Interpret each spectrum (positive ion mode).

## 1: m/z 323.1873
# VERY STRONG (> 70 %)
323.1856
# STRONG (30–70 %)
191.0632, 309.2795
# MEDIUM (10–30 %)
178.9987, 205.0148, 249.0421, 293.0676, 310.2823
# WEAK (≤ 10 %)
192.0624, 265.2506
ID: No formula scored well. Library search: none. tR 7.7 min.

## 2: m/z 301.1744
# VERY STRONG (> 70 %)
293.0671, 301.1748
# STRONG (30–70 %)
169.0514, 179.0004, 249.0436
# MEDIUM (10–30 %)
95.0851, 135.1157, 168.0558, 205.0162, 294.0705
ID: No formula scored well. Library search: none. tR 7.7 min.

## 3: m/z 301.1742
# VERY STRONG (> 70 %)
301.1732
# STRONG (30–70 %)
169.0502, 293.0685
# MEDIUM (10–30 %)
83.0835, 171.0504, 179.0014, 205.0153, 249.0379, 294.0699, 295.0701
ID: No formula scored well. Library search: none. tR 7.7 min.

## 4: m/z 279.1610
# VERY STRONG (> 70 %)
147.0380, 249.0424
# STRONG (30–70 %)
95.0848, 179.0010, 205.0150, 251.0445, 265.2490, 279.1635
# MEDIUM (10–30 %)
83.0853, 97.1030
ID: No formula scored well. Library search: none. tR 7.7 min.

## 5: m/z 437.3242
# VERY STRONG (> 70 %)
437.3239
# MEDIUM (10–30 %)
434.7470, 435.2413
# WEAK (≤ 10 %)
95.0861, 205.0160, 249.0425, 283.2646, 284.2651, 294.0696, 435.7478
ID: Composition C24H46NaO5+; not identified further. This ion alone may not settle the call. tR 7.7 min.

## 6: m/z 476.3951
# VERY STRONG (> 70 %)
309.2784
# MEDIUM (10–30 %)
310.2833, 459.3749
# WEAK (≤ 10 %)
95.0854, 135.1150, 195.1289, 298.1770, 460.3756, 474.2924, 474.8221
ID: Tentative composition C26H54NO6+. A better scan would help confirm this. Some main peaks are unassigned, so the spectrum may be mixed. tR 7.7 min.

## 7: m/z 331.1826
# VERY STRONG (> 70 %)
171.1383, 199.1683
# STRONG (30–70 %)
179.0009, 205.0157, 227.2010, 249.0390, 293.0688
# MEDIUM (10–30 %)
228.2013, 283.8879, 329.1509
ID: No formula scored well. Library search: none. tR 7.7 min.

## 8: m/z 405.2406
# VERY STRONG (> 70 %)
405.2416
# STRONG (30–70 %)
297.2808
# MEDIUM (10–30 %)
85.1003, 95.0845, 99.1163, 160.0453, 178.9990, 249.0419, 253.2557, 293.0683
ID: No formula scored well. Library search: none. tR 7.7 min.

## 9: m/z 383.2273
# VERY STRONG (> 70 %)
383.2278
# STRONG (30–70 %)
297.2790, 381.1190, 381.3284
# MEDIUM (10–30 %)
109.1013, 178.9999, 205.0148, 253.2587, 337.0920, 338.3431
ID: No formula scored well. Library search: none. tR 7.7 min.

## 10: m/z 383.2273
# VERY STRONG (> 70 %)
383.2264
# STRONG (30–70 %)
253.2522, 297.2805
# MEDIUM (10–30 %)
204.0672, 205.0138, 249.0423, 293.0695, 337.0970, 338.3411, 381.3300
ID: No formula scored well. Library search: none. tR 7.8 min.

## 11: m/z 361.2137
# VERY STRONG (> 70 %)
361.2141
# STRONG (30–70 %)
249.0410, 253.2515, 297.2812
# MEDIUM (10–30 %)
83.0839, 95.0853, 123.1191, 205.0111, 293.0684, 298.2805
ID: No formula scored well. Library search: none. tR 7.8 min.

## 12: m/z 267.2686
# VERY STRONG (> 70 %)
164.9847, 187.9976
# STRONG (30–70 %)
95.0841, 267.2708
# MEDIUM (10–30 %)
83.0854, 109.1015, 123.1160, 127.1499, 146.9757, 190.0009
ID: Tentative composition C18H35O+. Some main peaks are unassigned, so the spectrum may be mixed. tR 7.8 min.

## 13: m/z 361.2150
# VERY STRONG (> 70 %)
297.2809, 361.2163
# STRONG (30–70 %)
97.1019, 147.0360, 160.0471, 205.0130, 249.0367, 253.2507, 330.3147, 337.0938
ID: No formula scored well. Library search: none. tR 7.8 min.

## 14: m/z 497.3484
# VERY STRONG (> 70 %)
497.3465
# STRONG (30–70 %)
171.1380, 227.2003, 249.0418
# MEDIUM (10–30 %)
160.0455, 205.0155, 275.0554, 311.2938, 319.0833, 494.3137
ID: Tentative composition C28H49O7+. A better scan would help confirm this. tR 7.9 min.

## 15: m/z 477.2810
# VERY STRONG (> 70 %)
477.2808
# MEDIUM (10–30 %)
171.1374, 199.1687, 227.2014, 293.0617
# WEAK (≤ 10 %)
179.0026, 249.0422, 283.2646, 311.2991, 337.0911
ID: No formula scored well. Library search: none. tR 7.9 min.

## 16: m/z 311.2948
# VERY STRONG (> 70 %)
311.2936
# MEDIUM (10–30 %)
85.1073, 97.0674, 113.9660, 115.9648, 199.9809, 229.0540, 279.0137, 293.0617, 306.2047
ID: Tentative composition C20H39O2+. Some main peaks are unassigned, so the spectrum may be mixed. tR 7.9 min.

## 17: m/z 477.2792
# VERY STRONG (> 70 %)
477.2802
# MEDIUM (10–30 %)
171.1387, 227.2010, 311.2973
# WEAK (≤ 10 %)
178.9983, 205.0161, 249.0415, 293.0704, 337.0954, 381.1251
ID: No formula scored well. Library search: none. tR 7.9 min.

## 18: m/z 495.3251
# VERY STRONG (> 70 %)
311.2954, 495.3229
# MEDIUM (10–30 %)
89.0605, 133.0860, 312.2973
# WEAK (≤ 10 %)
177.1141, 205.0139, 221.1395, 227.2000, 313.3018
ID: No formula scored well. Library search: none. tR 7.9 min.

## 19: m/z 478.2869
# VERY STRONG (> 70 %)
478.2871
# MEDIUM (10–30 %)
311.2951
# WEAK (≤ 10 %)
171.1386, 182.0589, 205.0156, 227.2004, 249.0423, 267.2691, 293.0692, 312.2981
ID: No formula scored well. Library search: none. tR 7.9 min.

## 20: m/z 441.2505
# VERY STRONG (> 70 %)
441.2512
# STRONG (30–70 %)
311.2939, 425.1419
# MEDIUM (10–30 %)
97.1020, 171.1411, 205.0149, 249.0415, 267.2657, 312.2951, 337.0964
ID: No formula scored well. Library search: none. tR 7.9 min.

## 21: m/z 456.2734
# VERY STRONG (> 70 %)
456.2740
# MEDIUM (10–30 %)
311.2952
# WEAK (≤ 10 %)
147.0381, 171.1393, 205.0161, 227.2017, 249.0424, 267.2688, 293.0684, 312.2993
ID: No formula scored well. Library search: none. tR 7.9 min.

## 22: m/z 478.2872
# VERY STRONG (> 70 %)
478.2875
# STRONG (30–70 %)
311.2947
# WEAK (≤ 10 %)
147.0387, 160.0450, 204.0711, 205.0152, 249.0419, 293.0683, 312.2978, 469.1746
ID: No formula scored well. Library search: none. tR 8.0 min.

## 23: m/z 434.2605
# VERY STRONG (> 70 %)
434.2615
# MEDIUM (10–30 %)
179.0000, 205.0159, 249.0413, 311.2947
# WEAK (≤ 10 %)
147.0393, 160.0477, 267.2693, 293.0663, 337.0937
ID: No formula scored well. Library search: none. tR 8.0 min.

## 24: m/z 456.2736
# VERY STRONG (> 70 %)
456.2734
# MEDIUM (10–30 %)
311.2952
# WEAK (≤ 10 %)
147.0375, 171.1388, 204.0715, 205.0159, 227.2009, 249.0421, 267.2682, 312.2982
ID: No formula scored well. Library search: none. tR 8.0 min.

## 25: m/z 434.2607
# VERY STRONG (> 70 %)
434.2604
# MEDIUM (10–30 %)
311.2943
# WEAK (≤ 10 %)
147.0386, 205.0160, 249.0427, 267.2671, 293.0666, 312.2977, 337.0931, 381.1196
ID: No formula scored well. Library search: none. tR 8.0 min.

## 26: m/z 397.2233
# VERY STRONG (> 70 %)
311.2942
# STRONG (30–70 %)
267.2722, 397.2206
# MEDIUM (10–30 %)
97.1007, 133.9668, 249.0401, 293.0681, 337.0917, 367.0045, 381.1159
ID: No formula scored well. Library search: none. tR 8.0 min.

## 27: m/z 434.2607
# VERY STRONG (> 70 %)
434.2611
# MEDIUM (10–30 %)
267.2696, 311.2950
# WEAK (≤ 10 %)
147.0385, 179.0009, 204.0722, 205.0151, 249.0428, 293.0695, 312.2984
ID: No formula scored well. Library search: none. tR 8.0 min.

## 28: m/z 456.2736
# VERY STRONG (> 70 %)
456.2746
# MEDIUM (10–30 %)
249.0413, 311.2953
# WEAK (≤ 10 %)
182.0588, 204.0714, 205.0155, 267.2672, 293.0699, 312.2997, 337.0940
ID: No formula scored well. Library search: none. tR 8.0 min.

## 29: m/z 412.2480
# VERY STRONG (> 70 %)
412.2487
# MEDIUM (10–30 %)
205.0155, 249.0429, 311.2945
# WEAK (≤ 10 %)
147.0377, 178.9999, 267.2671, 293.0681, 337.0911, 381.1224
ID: No formula scored well. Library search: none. tR 8.0 min.

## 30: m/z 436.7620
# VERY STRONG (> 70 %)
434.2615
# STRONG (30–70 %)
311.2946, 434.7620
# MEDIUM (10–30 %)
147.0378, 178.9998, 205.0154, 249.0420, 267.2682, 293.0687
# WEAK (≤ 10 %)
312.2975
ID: No formula scored well. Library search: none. tR 8.0 min.

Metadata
Sample origin: Homo sapiens
Mass spectrometer: maXis
Study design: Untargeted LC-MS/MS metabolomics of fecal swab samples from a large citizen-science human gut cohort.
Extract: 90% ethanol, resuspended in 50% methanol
Material: feces
Title: AmericanGut3K dataset
Keywords: Fecal
Accession: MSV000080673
